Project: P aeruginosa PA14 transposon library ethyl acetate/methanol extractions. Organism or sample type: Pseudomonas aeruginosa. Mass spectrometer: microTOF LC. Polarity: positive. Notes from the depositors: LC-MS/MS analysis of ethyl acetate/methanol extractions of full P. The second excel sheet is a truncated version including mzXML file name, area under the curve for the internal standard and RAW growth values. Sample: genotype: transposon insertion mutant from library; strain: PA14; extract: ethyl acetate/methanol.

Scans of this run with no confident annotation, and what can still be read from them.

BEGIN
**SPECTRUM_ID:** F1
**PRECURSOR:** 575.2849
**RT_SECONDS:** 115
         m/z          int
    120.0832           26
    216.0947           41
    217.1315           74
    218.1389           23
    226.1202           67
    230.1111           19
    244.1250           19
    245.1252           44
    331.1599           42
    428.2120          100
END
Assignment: [M+H]+ of C27H38N6O8; a weak lead is NC(=O)CCC(NC(=O)C1CCCN1C(=O)C1CCCN1C(=O)C(N)Cc1ccccc1)C(=O)NC(CO)C(=O)O or something close to it. Class: Polypeptides. This scan alone may not settle the call.
Structure candidates for C27H38N6O8 [M+H]+, most likely first: NC(=O)CCC(NC(=O)C1CCCN1C(=O)C1CCCN1C(=O)C(N)Cc1ccccc1)C(=O)NC(CO)C(=O)O, p=64%; something else, p=36%

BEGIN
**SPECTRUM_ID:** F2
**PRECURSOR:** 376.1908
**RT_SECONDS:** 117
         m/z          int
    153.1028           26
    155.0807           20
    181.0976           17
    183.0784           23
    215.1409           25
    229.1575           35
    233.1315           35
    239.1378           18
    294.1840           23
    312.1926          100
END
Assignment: Best ion formula, uncertain: C16H30N3O5S+. This spectrum alone may not be enough to confirm it.

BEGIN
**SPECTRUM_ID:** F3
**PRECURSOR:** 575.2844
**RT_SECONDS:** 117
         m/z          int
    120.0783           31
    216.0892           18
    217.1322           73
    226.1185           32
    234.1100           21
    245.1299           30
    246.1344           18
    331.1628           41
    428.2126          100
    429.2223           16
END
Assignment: Losses from the precursor: C6H10O4 to 429.2223. [M+H]+ of C27H38N6O8; a weak lead is NC(=O)CCC(NC(=O)C1CCCN1C(=O)C1CCCN1C(=O)C(N)Cc1ccccc1)C(=O)NC(CO)C(=O)O or something close to it. Class: Polypeptides. This scan alone may not settle the call.
Structure candidates for C27H38N6O8 [M+H]+, most likely first: NC(=O)CCC(NC(=O)C1CCCN1C(=O)C1CCCN1C(=O)C(N)Cc1ccccc1)C(=O)NC(CO)C(=O)O, p=67%; something else, p=33%

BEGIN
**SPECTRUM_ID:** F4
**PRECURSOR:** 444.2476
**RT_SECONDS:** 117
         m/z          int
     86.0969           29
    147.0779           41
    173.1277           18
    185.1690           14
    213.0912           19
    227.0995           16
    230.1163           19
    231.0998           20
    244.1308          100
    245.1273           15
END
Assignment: C19H34N5O7+; most likely C19H33N5O7 as [M+H]+. No structure assigned. This scan alone may not settle the call.
Structure candidates for C19H33N5O7 [M+H]+, most likely first: CC(C)C(NC(=O)C(N)C(C)O)C(=O)N1CCCC1C(=O)NC(CCC(N)=O)C(=O)O (in silico), p=6%; CCC(C)C(NC(=O)C(N)CO)C(=O)N1CCCC1C(=O)NC(CCC(N)=O)C(=O)O (in silico), p=4%; something else, p=90%

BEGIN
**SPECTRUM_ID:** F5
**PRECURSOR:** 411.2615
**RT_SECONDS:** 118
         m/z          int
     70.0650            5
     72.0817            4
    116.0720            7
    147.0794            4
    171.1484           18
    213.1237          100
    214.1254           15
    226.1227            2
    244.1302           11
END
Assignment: Fragments: 244.1302 C10H18N3O4+, 213.1237 C10H17N2O3+, 171.1484 C9H19N2O+, 116.0720 C5H10NO2+. [M+H]+ of C20H34N4O5; a weak lead is CC(C)C(N)C(=O)NC(C(=O)N1CCCC1C(=O)N1CCCC1C(=O)O)C(C)C or something close to it. Class: Polypeptides.
Structure candidates for C20H34N4O5 [M+H]+, most likely first: CC(C)C(N)C(=O)NC(C(=O)N1CCCC1C(=O)N1CCCC1C(=O)O)C(C)C, p=68%; something else, p=32%

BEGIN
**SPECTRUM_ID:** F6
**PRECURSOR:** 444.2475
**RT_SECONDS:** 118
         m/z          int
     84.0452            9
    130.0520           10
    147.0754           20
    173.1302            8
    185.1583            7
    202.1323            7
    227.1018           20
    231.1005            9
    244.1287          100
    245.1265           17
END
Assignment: C19H34N5O7+; most likely C19H33N5O7 as [M+H]+. No structure assigned. This scan alone may not settle the call.
Structure candidates for C19H33N5O7 [M+H]+, most likely first: CC(C)C(NC(=O)C(N)C(C)O)C(=O)N1CCCC1C(=O)NC(CCC(N)=O)C(=O)O (in silico), p=6%; CCC(C)C(NC(=O)C(N)CO)C(=O)N1CCCC1C(=O)NC(CCC(N)=O)C(=O)O (in silico), p=4%; something else, p=90%

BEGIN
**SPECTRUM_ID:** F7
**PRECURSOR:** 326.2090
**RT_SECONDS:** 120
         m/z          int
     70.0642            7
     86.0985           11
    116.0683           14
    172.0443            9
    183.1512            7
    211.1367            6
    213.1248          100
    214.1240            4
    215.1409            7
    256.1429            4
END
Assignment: Main product ions: 256.1429 C15H18N3O+, 183.1512 C10H19N2O+, 70.0642 C4H8N+. Best ion formula, uncertain: C16H28N3O4+.
Structure candidates for C16H27N3O4 [M+H]+, most likely first: Ile-Pro-Pro, CCC(C)C(N)C(=O)N1CCCC1C(=O)N1CCCC1C(=O)O, p=39%; Leu-Pro-Pro, CC(C)CC(N)C(=O)N1CCCC1C(=O)N1CCCC1C(=O)O, p=12%; something else, p=49%

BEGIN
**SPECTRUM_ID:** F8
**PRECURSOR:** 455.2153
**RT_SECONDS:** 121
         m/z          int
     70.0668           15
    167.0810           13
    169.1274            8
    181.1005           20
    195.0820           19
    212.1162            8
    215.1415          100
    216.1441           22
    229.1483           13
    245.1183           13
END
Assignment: C20H31N4O8+; most likely C20H30N4O8 as [M+H]+. No structure assigned. This scan alone may not settle the call.
Structure candidates for C20H30N4O8 [M+H]+, most likely first: CC(C)C(NC(=O)C1CCCN1C(=O)C(CCC(=O)O)NC(=O)C1CCC(=O)N1)C(=O)O (in silico), p=13%; something else, p=87%

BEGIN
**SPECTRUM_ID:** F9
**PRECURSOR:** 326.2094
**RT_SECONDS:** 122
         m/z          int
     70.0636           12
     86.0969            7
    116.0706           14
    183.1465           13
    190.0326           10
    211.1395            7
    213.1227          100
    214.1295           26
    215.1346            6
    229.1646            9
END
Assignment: [M+H]+ of C16H27N3O4; a weak lead is Ile-Pro-Pro, CCC(C)C(N)C(=O)N1CCCC1C(=O)N1CCCC1C(=O)O or something close to it.
Structure candidates for C16H27N3O4 [M+H]+, most likely first: Ile-Pro-Pro, CCC(C)C(N)C(=O)N1CCCC1C(=O)N1CCCC1C(=O)O, p=33%; Leu-Pro-Pro, CC(C)CC(N)C(=O)N1CCCC1C(=O)N1CCCC1C(=O)O, p=30%; something else, p=37%

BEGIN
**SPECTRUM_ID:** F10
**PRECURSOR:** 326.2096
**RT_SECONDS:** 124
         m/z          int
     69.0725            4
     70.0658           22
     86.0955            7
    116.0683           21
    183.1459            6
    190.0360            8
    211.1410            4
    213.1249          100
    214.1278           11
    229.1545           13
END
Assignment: Fragments: 229.1545 C11H21N2O3+, 86.0955 C5H12N+, 70.0658 C4H8N+. [M+H]+ of C16H27N3O4; a weak lead is Ile-Pro-Pro, CCC(C)C(N)C(=O)N1CCCC1C(=O)N1CCCC1C(=O)O or something close to it. Class: Polypeptides.
Structure candidates for C16H27N3O4 [M+H]+, most likely first: Ile-Pro-Pro, CCC(C)C(N)C(=O)N1CCCC1C(=O)N1CCCC1C(=O)O, p=34%; Leu-Pro-Pro, CC(C)CC(N)C(=O)N1CCCC1C(=O)N1CCCC1C(=O)O, p=30%; something else, p=36%

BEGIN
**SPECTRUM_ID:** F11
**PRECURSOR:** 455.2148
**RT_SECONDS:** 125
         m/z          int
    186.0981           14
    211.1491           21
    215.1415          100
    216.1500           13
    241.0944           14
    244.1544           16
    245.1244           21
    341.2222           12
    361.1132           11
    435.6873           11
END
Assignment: C20H31N4O8+; most likely C20H30N4O8 as [M+H]+. No structure assigned. This scan alone may not settle the call.
Structure candidates for C20H30N4O8 [M+H]+, most likely first: CC(C)C(NC(=O)C1CCCN1C(=O)C(CCC(=O)O)NC(=O)C1CCC(=O)N1)C(=O)O (in silico), p=13%; something else, p=87%

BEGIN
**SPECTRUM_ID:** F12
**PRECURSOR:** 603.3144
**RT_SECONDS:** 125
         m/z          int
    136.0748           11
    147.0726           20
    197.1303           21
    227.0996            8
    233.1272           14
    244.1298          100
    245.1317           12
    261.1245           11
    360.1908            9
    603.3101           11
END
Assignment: [M+H]+ of C29H42N6O8; probably CC(C)C(N)C(=O)N1CCCC1C(=O)NC(Cc1ccc(O)cc1)C(=O)N1CCCC1C(=O)NC(CCC(N)=O)C(=O)O or a near isomer. Class: Polypeptides.
Structure candidates for C29H42N6O8 [M+H]+, most likely first: CC(C)C(N)C(=O)N1CCCC1C(=O)NC(Cc1ccc(O)cc1)C(=O)N1CCCC1C(=O)NC(CCC(N)=O)C(=O)O, p=75%; something else, p=25%

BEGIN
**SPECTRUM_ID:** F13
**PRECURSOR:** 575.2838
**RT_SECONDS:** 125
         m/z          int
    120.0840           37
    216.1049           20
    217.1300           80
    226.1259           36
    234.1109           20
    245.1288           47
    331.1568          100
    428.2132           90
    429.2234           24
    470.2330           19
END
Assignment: Losses from the precursor: C6H10O4 to 429.2234. [M+H]+ of C27H38N6O8; a weak lead is NC(=O)CCC(NC(=O)C1CCCN1C(=O)C1CCCN1C(=O)C(N)Cc1ccccc1)C(=O)NC(CO)C(=O)O or something close to it. This scan alone may not settle the call.
Structure candidates for C27H38N6O8 [M+H]+, most likely first: NC(=O)CCC(NC(=O)C1CCCN1C(=O)C1CCCN1C(=O)C(N)Cc1ccccc1)C(=O)NC(CO)C(=O)O, p=61%; something else, p=39%

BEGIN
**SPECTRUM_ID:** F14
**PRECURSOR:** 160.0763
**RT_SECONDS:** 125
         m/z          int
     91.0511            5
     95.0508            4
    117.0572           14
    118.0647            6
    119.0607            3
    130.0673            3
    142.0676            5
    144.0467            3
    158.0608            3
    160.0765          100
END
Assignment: Losses from the precursor: C2H2O to 118.0647. [M+H]+ of C10H9NO; a weak lead is Hydroxymethylquinoline, Cc1cc(O)c2ccccc2n1 or something close to it. Class: Quinolines and derivatives. This scan alone may not settle the call.
Structure candidates, most likely first: Hydroxymethylquinoline, Cc1cc(O)c2ccccc2n1 as [M+H]+, p=45%; Echinopsine, C[n+]1ccc(O)c2ccccc21 as [M+H]+, p=5%; 1-methyl-2-quinolinone, C[n+]1c(O)ccc2ccccc21 as [M+H]+, p=4%; something else, p=46%

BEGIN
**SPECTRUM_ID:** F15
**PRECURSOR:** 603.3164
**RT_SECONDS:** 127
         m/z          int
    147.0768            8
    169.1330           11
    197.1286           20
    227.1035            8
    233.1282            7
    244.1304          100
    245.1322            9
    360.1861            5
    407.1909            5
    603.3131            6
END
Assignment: [M+H]+ of C29H42N6O8; probably CC(C)C(N)C(=O)N1CCCC1C(=O)NC(Cc1ccc(O)cc1)C(=O)N1CCCC1C(=O)NC(CCC(N)=O)C(=O)O or a near isomer.
Structure candidates for C29H42N6O8 [M+H]+, most likely first: CC(C)C(N)C(=O)N1CCCC1C(=O)NC(Cc1ccc(O)cc1)C(=O)N1CCCC1C(=O)NC(CCC(N)=O)C(=O)O, p=78%; something else, p=22%

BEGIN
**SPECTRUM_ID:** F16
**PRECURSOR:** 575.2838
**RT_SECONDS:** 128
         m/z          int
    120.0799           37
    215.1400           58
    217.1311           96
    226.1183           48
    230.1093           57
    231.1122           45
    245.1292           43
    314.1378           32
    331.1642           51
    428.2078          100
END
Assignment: [M+H]+ of C27H38N6O8; probably NC(=O)CCC(NC(=O)C1CCCN1C(=O)C1CCCN1C(=O)C(N)Cc1ccccc1)C(=O)NC(CO)C(=O)O or a near isomer. Class: Polypeptides. This scan alone may not settle the call.
Structure candidates for C27H38N6O8 [M+H]+, most likely first: NC(=O)CCC(NC(=O)C1CCCN1C(=O)C1CCCN1C(=O)C(N)Cc1ccccc1)C(=O)NC(CO)C(=O)O, p=71%; something else, p=29%

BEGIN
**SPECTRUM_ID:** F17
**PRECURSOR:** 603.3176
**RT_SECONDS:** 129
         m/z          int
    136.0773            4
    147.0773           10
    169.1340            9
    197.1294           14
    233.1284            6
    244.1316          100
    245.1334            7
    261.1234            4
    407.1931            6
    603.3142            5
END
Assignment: [M+H]+ of C29H42N6O8; probably CC(C)C(N)C(=O)N1CCCC1C(=O)NC(Cc1ccc(O)cc1)C(=O)N1CCCC1C(=O)NC(CCC(N)=O)C(=O)O or a near isomer. Class: Polypeptides.
Structure candidates for C29H42N6O8 [M+H]+, most likely first: CC(C)C(N)C(=O)N1CCCC1C(=O)NC(Cc1ccc(O)cc1)C(=O)N1CCCC1C(=O)NC(CCC(N)=O)C(=O)O, p=78%; something else, p=22%

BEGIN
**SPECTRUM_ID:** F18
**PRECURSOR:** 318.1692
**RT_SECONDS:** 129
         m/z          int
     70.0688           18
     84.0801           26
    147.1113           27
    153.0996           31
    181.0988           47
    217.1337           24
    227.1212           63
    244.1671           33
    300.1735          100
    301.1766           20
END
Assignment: Losses from the precursor: C2H2O3 to 244.1671. Best ion formula, uncertain: C18H24NO4+. This scan alone may not settle the call. Some main peaks are unassigned, so the spectrum may be mixed.

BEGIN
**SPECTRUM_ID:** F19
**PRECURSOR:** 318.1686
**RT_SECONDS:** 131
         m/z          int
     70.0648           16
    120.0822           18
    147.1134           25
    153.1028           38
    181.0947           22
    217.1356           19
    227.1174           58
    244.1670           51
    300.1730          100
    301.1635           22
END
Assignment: Losses from the precursor: C2H2O3 to 244.1670. Best ion formula, uncertain: C18H24NO4+. This scan alone may not settle the call. Some main peaks are unassigned, so the spectrum may be mixed.

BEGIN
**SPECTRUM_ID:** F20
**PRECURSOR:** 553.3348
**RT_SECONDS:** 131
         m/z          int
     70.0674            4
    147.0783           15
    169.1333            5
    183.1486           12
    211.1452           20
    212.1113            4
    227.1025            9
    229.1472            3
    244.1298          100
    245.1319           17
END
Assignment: Peaks explained: 244.1298 C10H18N3O4+, 211.1452 C11H19N2O2+. [M+H]+ of C26H44N6O7; a weak lead is CC(C)CC(N)C(=O)N1CCCC1C(=O)NC(C(=O)N1CCCC1C(=O)NC(CCC(N)=O)C(=O)O)C(C)C or something close to it.
Structure candidates for C26H44N6O7 [M+H]+, most likely first: CC(C)CC(N)C(=O)N1CCCC1C(=O)NC(C(=O)N1CCCC1C(=O)NC(CCC(N)=O)C(=O)O)C(C)C, p=52%; CCC(C)C(N)C(=O)N1CCCC1C(=O)NC(C(=O)N1CCCC1C(=O)NC(CCC(N)=O)C(=O)O)C(C)C (in silico), p=7%; something else, p=41%

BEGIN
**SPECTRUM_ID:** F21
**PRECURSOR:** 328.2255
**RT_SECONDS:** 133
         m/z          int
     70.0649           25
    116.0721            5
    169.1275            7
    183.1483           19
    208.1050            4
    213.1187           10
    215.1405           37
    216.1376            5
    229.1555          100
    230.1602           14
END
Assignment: [M+H]+ of C16H29N3O4; a weak lead is Ile-Pro-Val, CCC(C)C(N)C(=O)N1CCCC1C(=O)NC(C(=O)O)C(C)C or something close to it. Class: Carboxylic acids and derivatives.
Structure candidates for C16H29N3O4 [M+H]+, most likely first: Diprotin B, CC(C)CC(NC(=O)C1CCCN1C(=O)C(N)C(C)C)C(=O)O, p=30%; CCC(C)C(NC(=O)C1CCCN1C(=O)C(N)C(C)C)C(=O)O, p=30%; Ile-Pro-Val, CCC(C)C(N)C(=O)N1CCCC1C(=O)NC(C(=O)O)C(C)C, p=6%; something else, p=34%

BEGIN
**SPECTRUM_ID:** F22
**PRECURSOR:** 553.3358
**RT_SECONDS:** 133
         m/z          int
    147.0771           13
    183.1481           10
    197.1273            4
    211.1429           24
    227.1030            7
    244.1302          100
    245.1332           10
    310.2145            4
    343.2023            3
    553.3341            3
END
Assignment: [M+H]+ of C26H44N6O7; a weak lead is CC(C)CC(N)C(=O)N1CCCC1C(=O)NC(C(=O)N1CCCC1C(=O)NC(CCC(N)=O)C(=O)O)C(C)C or something close to it.
Structure candidates for C26H44N6O7 [M+H]+, most likely first: CC(C)CC(N)C(=O)N1CCCC1C(=O)NC(C(=O)N1CCCC1C(=O)NC(CCC(N)=O)C(=O)O)C(C)C, p=54%; CCC(C)C(N)C(=O)N1CCCC1C(=O)NC(C(=O)N1CCCC1C(=O)NC(CCC(N)=O)C(=O)O)C(C)C (in silico), p=7%; something else, p=39%

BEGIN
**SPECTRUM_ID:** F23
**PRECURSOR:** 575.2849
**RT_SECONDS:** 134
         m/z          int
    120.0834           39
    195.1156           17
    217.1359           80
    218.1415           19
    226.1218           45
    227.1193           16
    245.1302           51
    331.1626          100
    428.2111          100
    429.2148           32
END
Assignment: [M+H]+ of C27H38N6O8; a weak lead is NC(=O)CCC(NC(=O)C1CCCN1C(=O)C1CCCN1C(=O)C(N)Cc1ccccc1)C(=O)NC(CO)C(=O)O or something close to it. This scan alone may not settle the call.
Structure candidates for C27H38N6O8 [M+H]+, most likely first: NC(=O)CCC(NC(=O)C1CCCN1C(=O)C1CCCN1C(=O)C(N)Cc1ccccc1)C(=O)NC(CO)C(=O)O, p=51%; something else, p=49%

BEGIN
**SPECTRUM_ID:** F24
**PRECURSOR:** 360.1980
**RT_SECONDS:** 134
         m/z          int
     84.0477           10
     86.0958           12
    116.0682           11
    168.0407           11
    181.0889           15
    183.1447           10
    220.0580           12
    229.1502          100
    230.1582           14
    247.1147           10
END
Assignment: Assigned ions: 230.1582 C12H24NOS+, 181.0889 C7H17O3S+. Best ion formula, uncertain: C16H30N3O4S+.
Structure candidates for C16H29N3O4S [M+H]+, most likely first: Met-Pro-Ile, CCC(C)C(NC(=O)C1CCCN1C(=O)C(N)CCSC)C(=O)O, p=21%; CSCCC(N)C(=O)N1CCC(C(=O)NC(C(=O)O)C(C)C)CC1, p=15%; Met-Pro-Leu, CSCCC(N)C(=O)N1CCCC1C(=O)NC(CC(C)C)C(=O)O, p=8%; CSCCC(N)C(=O)NCC1CCC(C(=O)NC(C)C(=O)O)CC1, p=4%; something else, p=52%

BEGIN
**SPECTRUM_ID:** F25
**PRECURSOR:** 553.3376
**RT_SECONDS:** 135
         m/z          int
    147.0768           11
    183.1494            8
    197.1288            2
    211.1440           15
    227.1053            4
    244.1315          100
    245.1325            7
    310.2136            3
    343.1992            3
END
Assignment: [M+H]+ of C26H44N6O7; a weak lead is CC(C)CC(N)C(=O)N1CCCC1C(=O)NC(C(=O)N1CCCC1C(=O)NC(CCC(N)=O)C(=O)O)C(C)C or something close to it.
Structure candidates for C26H44N6O7 [M+H]+, most likely first: CC(C)CC(N)C(=O)N1CCCC1C(=O)NC(C(=O)N1CCCC1C(=O)NC(CCC(N)=O)C(=O)O)C(C)C, p=54%; CCC(C)C(N)C(=O)N1CCCC1C(=O)NC(C(=O)N1CCCC1C(=O)NC(CCC(N)=O)C(=O)O)C(C)C (in silico), p=7%; something else, p=39%

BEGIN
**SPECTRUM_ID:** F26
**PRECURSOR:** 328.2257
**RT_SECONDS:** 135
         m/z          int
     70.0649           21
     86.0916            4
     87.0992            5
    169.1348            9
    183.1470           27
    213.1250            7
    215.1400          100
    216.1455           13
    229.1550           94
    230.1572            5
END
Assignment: Best ion formula, uncertain: C16H30N3O4+. This scan alone may not settle the call.
Structure candidates for C16H29N3O4 [M+H]+, most likely first: Ile-Pro-Val, CCC(C)C(N)C(=O)N1CCCC1C(=O)NC(C(=O)O)C(C)C, p=19%; CCC(C)C(NC(=O)C1CCCN1C(=O)C(N)C(C)C)C(=O)O, p=6%; Diprotin B, CC(C)CC(NC(=O)C1CCCN1C(=O)C(N)C(C)C)C(=O)O, p=4%; Leu-Pro-Val, CC(C)CC(N)C(=O)N1CCCC1C(=O)NC(C(=O)O)C(C)C, p=3%; something else, p=68%

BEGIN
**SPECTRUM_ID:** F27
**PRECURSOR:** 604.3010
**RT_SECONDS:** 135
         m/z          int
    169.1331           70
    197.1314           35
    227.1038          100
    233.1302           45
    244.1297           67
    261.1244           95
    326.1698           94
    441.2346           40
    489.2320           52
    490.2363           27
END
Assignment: [M+H]+ of C29H41N5O9; a weak lead is beta-casochemotide-1, CC(C)C(NC(=O)C1CCCN1C(=O)C(N)Cc1ccc(O)cc1)C(=O)NC(CCC(=O)O)C(=O)N1CCCC1C(=O)O or something close to it. This scan alone may not settle the call.
Structure candidates for C29H41N5O9 [M+H]+, most likely first: beta-casochemotide-1, CC(C)C(NC(=O)C1CCCN1C(=O)C(N)Cc1ccc(O)cc1)C(=O)NC(CCC(=O)O)C(=O)N1CCCC1C(=O)O, p=37%; something else, p=63%

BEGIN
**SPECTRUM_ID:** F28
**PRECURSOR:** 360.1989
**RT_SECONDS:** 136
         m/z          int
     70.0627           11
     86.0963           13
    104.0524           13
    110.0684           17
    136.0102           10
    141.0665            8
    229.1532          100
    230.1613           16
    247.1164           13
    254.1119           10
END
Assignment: C16H30N3O4S+; most likely C16H29N3O4S as [M+H]+. No structure assigned. This scan alone may not settle the call.
Structure candidates for C16H29N3O4S [M+H]+, most likely first: Met-Pro-Leu, CSCCC(N)C(=O)N1CCCC1C(=O)NC(CC(C)C)C(=O)O, p=14%; Met-Pro-Ile, CCC(C)C(NC(=O)C1CCCN1C(=O)C(N)CCSC)C(=O)O, p=12%; something else, p=74%

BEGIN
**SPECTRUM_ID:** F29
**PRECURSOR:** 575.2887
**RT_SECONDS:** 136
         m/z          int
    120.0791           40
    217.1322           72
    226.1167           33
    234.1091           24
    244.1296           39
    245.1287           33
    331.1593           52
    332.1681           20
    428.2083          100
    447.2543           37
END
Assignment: [M+H]+ of C27H38N6O8; a weak lead is NC(=O)CCC(NC(=O)C1CCCN1C(=O)C1CCCN1C(=O)C(N)Cc1ccccc1)C(=O)NC(CO)C(=O)O or something close to it. Class: Polypeptides. This scan alone may not settle the call.
Structure candidates for C27H38N6O8 [M+H]+, most likely first: NC(=O)CCC(NC(=O)C1CCCN1C(=O)C1CCCN1C(=O)C(N)Cc1ccccc1)C(=O)NC(CO)C(=O)O, p=64%; something else, p=36%

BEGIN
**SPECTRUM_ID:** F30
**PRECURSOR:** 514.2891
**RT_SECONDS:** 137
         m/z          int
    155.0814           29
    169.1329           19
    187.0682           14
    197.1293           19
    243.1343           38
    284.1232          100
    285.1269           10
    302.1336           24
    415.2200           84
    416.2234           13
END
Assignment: C23H40N5O8+; most likely C23H39N5O8 as [M+H]+. No structure assigned. This scan alone may not settle the call.

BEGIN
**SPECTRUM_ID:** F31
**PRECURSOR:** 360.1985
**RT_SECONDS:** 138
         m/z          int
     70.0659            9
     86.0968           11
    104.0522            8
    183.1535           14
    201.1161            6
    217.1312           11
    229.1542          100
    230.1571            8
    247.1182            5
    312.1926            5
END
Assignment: Best ion formula, uncertain: C16H30N3O4S+. This scan alone may not settle the call.
Structure candidates for C16H29N3O4S [M+H]+, most likely first: Met-Pro-Ile, CCC(C)C(NC(=O)C1CCCN1C(=O)C(N)CCSC)C(=O)O, p=19%; CSCCC(N)C(=O)N1CCC(C(=O)NC(C(=O)O)C(C)C)CC1, p=12%; Met-Pro-Leu, CSCCC(N)C(=O)N1CCCC1C(=O)NC(CC(C)C)C(=O)O, p=6%; something else, p=63%

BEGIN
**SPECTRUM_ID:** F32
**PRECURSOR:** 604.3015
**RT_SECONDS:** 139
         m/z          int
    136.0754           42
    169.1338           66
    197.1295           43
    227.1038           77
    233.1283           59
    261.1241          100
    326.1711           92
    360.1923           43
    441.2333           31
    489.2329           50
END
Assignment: C29H42N5O9+; most likely C29H41N5O9 as [M+H]+. No structure assigned. Class: Polypeptides. This scan alone may not settle the call.
Structure candidates for C29H41N5O9 [M+H]+, most likely first: beta-casochemotide-1, CC(C)C(NC(=O)C1CCCN1C(=O)C(N)Cc1ccc(O)cc1)C(=O)NC(CCC(=O)O)C(=O)N1CCCC1C(=O)O, p=37%; something else, p=63%

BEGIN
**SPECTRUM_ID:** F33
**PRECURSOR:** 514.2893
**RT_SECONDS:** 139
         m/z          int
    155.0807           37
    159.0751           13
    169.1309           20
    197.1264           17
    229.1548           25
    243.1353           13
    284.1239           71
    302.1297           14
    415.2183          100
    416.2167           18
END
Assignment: C23H40N5O8+; most likely C23H39N5O8 as [M+H]+. No structure assigned. This scan alone may not settle the call.

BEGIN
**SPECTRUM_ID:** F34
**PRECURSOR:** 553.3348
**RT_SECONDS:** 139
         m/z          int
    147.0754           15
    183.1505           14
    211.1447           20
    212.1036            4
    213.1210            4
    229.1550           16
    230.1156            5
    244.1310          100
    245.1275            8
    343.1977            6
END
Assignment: Assigned ions: 229.1550 C11H21N2O3+, 211.1447 C11H19N2O2+. [M+H]+ of C26H44N6O7; a weak lead is CC(C)CC(N)C(=O)N1CCCC1C(=O)NC(C(=O)N1CCCC1C(=O)NC(CCC(N)=O)C(=O)O)C(C)C or something close to it.
Structure candidates for C26H44N6O7 [M+H]+, most likely first: CC(C)CC(N)C(=O)N1CCCC1C(=O)NC(C(=O)N1CCCC1C(=O)NC(CCC(N)=O)C(=O)O)C(C)C, p=51%; CCC(C)C(N)C(=O)N1CCCC1C(=O)NC(C(=O)N1CCCC1C(=O)NC(CCC(N)=O)C(=O)O)C(C)C (in silico), p=7%; something else, p=42%
